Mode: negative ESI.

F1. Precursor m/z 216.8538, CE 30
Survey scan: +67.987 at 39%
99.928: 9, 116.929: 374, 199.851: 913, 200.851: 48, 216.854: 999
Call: Reads as inorganic or metal-containing ion. Confidence 0.80. RT 6.2 min.

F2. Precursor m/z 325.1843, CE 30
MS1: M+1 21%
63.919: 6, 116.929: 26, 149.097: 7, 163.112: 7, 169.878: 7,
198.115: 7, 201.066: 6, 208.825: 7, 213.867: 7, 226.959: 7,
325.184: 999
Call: The ion is C18H29O3S-. This scan alone may not settle the call. RT 6.2 min.

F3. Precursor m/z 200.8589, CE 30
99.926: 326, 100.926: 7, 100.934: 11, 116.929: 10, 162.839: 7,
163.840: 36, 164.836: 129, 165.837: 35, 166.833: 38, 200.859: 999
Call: Reads as inorganic or metal-containing ion. Confidence 0.80. RT 6.2 min.

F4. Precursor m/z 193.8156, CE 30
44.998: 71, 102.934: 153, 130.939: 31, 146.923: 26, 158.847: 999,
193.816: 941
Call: Reads as inorganic or metal-containing ion. Confidence 0.80. RT 6.2 min.

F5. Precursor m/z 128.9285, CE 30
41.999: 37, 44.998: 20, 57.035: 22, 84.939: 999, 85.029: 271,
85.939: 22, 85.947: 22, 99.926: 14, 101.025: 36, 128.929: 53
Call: Reads as inorganic or metal-containing ion. Confidence 0.80. The spectrum may be mixed. RT 6.2 min.

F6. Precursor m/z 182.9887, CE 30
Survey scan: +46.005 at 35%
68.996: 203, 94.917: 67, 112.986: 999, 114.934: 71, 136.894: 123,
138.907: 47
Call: Reads as inorganic or metal-containing ion. Confidence 0.80. RT 6.2 min.

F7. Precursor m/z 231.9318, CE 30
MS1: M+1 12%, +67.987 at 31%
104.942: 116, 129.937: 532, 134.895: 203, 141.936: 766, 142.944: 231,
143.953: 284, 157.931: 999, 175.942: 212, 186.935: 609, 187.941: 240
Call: Reads as inorganic or metal-containing ion. Confidence 0.80. RT 6.2 min.

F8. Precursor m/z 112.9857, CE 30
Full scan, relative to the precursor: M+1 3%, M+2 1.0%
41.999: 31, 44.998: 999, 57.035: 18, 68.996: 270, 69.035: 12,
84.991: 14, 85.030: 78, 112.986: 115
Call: The ion is C2F3O2-. Some main peaks are unassigned, so the spectrum may be mixed. RT 6.2 min.

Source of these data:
Organism: Lacticaseibacillus casei
Instrument: Thermo Orbitrap Exploris 120
Time: 2 hours
Material: bacterial cells
Genotype: evolved strain
Method: negative ion mode, reversed phase
Medium: MRS
Treatment: hydrogen peroxide oxidative stress
Dose: 1.5 mM
Study: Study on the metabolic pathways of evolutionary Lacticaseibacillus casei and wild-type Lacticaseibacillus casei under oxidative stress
